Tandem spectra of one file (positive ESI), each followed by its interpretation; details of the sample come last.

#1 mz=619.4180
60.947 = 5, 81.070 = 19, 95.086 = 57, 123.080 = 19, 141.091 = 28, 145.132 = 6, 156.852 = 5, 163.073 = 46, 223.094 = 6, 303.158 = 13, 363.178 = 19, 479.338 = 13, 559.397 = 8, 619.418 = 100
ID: Likely formula C34H60O8 ([M+Na]+, ion C34H60NaO8+). Estimated probability 0.88. tR 572 s.
Annotated peaks: 81.070 C6H9+; 95.086 C7H11+; 123.080 C8H11O+; 141.091 C8H13O2+; 163.073 C8H12NaO2+; 223.094 C10H16NaO4+; 303.158 C16H24NaO4+; 363.178 C18H28NaO6+; 479.338 C28H47O6+; 559.397 C32H56NaO6+ (C2H4O2 lost); 619.418 precursor

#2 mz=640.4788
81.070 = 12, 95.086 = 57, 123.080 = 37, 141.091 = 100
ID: Ion formula probably C36H66NO8+. Estimated probability 0.74. tR 575 s.
Annotated peaks: 81.070 C6H9+; 95.086 C7H11+; 123.080 C8H11O+; 141.091 C8H13O2+
Possible structures for C36H62O8 [M+NH4]+ (probability): 0.13 CCCCCCCCC=CC=C(C)C1OC(=O)CC(OC(C)OCC)CC(OC(C)OCC)C(C)C(OC(C)=O)C=CC1C; 0.08 CCCCCCCCC=CC=C(C)C1OC(=O)CC(OCCOCC)CCC(C)(OCCOCC)C(OC(C)=O)C=CC1C; 0.08 CCCCCCCCC=CC=C(C)C1OC(=O)CC(OC(C)OCC)CCC(C)(OC(C)OCC)C(OC(C)=O)C=CC1C; 0.71 something else

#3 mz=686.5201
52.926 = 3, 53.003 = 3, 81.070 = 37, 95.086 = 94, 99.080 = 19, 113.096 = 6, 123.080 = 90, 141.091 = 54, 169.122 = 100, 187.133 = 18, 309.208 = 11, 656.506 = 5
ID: Ranked ion formulas (unconfirmed): C38H72NO9+ (score 0.84, explains 91%). The first would be C38H71NO9 as [M+H]+. Assuming C38H72NO9+: fragment formulas: 187.133 C10H19O3+, 169.122 C10H17O2+, 141.091 C8H13O2+, 123.080 C8H11O+, 113.096 C7H13O+, 99.080 C6H11O+, 95.086 C7H11+, 81.070 C6H9+. tR 578 s.

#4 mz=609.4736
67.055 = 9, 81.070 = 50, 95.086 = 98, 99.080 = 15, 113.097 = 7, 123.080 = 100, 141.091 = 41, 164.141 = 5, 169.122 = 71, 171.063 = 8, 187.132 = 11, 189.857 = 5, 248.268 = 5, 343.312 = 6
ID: Ranked ion formulas (unconfirmed): C36H65O7+ (score 0.52, explains 73%). The first would be C36H64O7 as [M+H]+. Assuming C36H65O7+: fragments: 169.122 C10H17O2+, 141.091 C8H13O2+, 123.080 C8H11O+, 113.097 C7H13O+, 99.080 C6H11O+, 95.086 C7H11+, 81.070 C6H9+, 67.055 C5H7+. tR 579 s.

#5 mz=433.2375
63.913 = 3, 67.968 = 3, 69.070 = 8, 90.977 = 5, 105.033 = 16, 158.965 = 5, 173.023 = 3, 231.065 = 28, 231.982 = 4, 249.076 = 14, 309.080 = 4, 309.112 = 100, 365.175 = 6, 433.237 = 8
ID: Likely formula C28H32O4 ([M+H]+, ion C28H33O4+). Likely class: Benzene and substituted derivatives. Estimated probability 0.87. tR 600 s.
Annotated peaks: 69.070 C5H9+; 105.033 C7H5O+; 231.065 C13H11O4+; 309.112 C19H17O4+; 365.175 C23H25O4+ (C5H8 lost); 433.237 precursor
Possible structures for C28H32O4 [M+H]+ (probability): 0.04 C=C(C)C(CC=C(C)C)Cc1c(O)c2c(c(C(=O)c3ccccc3)c1O)OC(C)(C)C=C2 (in silico); 0.04 CC(C)=CCCC(C)=CCc1c(O)c2c(c(C(=O)c3ccccc3)c1O)OC(C)(C)C=C2 (in silico); 0.03 CC(C)=CCCC(C)=CCc1c(O)c(C(=O)c2ccccc2)c(O)c2c1OC(C)(C)C=C2 (in silico); 0.89 something else

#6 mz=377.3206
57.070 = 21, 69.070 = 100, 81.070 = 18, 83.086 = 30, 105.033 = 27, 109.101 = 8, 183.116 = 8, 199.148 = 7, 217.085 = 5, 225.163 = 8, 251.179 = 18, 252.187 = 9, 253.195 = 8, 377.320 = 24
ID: Likely formula C28H44O2 ([M+H-2H2O]+, ion C28H41+). Likely class: Steroids and steroid derivatives. Estimated probability 0.79. tR 621 s.
Annotated peaks: 57.070 C4H9+; 69.070 C5H9+; 81.070 C6H9+; 83.086 C6H11+; 109.101 C8H13+; 183.116 C14H15+; 199.148 C15H19+; 225.163 C17H21+; 251.179 C19H23+; 253.195 C19H25+; 377.320 precursor
Possible structures for C28H44O2 [M+H-2H2O]+ (probability): 0.10 5,6-Epoxyergosterol, CC(C)C(C)C=CC(C)C1CCC2C3=CC4OC45CC(O)CCC5(C)C3CCC21C; 0.04 CC(C)C(C)C=CC(C)C1CCC2C3=CCC4(O)CC(O)CCC4(C)C3=CCC21C (in silico); 0.04 CC(C)C(C)C=CC(C)C1CCC2C3=CC(O)C4=CC(O)CCC4(C)C3CCC21C (in silico); 0.82 something else

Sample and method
Source given for the study: environmental samples
Instrument: Q Exactive
Study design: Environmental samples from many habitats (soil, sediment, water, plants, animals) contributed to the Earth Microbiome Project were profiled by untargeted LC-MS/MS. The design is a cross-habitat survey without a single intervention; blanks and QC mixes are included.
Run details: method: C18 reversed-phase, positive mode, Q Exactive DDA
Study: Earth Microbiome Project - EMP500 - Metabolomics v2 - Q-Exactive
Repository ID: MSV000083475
